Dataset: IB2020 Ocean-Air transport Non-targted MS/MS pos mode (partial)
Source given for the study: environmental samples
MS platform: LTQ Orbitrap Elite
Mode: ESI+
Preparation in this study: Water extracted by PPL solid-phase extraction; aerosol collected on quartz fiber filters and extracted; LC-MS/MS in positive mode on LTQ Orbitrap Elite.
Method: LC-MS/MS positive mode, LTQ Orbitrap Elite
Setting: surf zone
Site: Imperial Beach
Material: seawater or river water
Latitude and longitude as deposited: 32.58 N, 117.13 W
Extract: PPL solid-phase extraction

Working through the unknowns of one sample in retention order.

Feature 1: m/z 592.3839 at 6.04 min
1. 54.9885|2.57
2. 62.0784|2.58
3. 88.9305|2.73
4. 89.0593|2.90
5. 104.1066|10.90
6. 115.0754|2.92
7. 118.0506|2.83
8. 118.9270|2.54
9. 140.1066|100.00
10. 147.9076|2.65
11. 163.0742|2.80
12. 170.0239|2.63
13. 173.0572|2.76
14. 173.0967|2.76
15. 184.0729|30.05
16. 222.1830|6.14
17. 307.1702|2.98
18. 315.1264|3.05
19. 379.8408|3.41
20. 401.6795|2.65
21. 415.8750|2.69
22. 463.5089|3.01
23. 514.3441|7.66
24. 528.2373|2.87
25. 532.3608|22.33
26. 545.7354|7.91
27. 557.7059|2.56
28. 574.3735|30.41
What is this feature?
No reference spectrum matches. Formula candidates: C33H54NO8+ (56% of fragment height). If C33H54NO8+: fragment formulas: 574.3735 C33H52NO7+, 532.3608 C31H50NO6+, 140.1066 C8H14NO+, 104.1066 C5H14NO+. Losses from the precursor: C2H4O2 to 532.3608.

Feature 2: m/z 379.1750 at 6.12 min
1. 69.0695|5.97 "C5H9+"
2. 111.1164|6.88 "C8H15+"
3. 163.0757|4.97 "C10H11O2+"
4. 175.1081|7.44
5. 177.0912|4.94 "C11H13O2+"
6. 231.1382|4.55 "C15H19O2+"
7. 241.1221|5.95 "C16H17O2+"
8. 245.1167|4.84 "C15H17O3+"
9. 255.1374|6.06 "C17H19O2+"
10. 259.0973|5.54
11. 259.1329|5.94 "C16H19O3+"
12. 269.1535|5.25 "C18H21O2+"
13. 273.1105|5.65 "C16H17O4+"
14. 273.1469|6.68 "C17H21O3+"
15. 283.1325|6.13 "C18H19O3+ loss of C2H8O4"
16. 287.1264|7.13 "C17H19O4+ loss of C3H8O3"
17. 301.1073|5.05
18. 301.1434|12.65 "C18H21O4+ loss of C2H6O3"
19. 315.1591|8.42 "C19H23O4+ loss of CH2O2 + H2O"
20. 319.1186|5.24
21. 319.1541|11.68
22. 329.1377|5.68 "C19H21O5+ loss of CH6O2"
23. 333.1703|10.41
24. 343.1537|10.75 "C20H23O5+ loss of 2 H2O"
25. 347.1096|6.77
26. 347.1540|5.64
27. 361.1642|16.72 "C20H25O6+ loss of H2O"
28. 379.1729|100.00 "C20H27O7+ precursor"
What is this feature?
C20H27O7+; most likely C20H26O7 as [M+H]+. No structure assigned.

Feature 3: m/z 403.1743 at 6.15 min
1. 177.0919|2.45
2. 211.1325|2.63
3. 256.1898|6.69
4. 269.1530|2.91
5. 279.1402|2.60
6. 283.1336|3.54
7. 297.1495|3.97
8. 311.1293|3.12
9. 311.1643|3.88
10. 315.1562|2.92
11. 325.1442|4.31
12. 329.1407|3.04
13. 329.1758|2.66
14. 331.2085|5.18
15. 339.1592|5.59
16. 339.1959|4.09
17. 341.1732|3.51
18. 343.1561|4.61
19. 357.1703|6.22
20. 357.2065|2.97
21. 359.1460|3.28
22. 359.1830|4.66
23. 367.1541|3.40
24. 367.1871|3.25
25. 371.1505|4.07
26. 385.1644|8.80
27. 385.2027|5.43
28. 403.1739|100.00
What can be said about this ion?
Ion formula probably C22H27O7+. The call may need more than this one scan.

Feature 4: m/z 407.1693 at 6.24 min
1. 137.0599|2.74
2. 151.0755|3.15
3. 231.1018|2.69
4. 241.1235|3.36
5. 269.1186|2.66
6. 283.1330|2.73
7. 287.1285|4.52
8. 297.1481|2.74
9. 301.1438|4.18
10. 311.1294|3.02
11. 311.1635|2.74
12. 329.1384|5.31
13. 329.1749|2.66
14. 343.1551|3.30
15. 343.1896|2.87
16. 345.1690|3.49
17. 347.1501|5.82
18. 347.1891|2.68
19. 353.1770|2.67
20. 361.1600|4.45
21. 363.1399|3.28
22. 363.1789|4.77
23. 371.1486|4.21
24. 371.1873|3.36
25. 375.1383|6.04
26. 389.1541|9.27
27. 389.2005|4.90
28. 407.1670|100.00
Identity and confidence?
Composition C21H27O8+; not identified further. A better scan would help confirm this.

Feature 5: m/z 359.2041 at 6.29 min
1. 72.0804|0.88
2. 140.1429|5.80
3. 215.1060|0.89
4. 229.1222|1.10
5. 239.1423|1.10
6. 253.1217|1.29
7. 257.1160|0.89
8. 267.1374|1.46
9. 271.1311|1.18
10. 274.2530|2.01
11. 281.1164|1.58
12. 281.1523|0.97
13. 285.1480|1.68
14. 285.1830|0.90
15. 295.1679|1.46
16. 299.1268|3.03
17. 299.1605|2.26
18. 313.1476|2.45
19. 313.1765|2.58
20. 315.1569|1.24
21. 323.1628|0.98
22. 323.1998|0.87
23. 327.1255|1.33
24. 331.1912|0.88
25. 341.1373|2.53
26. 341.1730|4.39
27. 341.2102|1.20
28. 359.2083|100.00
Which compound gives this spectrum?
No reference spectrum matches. Formula: undetermined. Low-mass fragments fit 140.1429 C9H18N+, 72.0804 C4H10N+.

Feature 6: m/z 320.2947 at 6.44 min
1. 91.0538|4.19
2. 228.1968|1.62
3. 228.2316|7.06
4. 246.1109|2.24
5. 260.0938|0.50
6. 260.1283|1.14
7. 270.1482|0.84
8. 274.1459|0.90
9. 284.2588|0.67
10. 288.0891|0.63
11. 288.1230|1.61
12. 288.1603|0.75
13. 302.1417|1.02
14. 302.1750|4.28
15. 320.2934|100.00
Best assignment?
[M]+ of C21H38NO; a weak lead is benzyl-(12-hydroxydodecyl)-dimethylazanium, C[N+](C)(CCCCCCCCCCCCO)Cc1ccccc1 or something close to it.

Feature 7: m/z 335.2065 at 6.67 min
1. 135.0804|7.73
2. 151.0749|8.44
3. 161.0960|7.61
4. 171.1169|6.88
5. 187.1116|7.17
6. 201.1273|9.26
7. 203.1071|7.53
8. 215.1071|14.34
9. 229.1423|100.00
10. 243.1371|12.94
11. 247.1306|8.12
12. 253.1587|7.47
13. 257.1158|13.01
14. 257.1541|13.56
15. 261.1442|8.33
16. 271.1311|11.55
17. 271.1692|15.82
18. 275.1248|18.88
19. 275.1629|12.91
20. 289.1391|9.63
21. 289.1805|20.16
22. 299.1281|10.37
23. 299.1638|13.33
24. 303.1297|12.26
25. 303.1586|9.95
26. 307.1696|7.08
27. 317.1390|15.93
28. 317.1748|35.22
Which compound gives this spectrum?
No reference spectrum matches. Formula: undetermined. Low-mass fragments fit 135.0804 C9H11O+.

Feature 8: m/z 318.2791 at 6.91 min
1. 91.0537|4.32 "C7H7+"
2. 226.2159|11.48 "C14H28NO+ loss of C7H8"
3. 258.1154|0.90
4. 258.1503|0.95
5. 272.1681|0.70
6. 300.1286|0.65
7. 300.1621|1.18
8. 300.1998|0.57
9. 318.2775|100.00 "C21H36NO+ precursor"
Best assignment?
C21H36NO+; most likely C21H36NO as [M]+. No structure assigned. Likely class: Benzene and substituted derivatives.
Structure candidates for C21H36NO [M]+, most likely first: CC(=O)CCCCCCCCCC[N+](C)(C)Cc1ccccc1 (in silico): 0.23 | not listed: 0.77
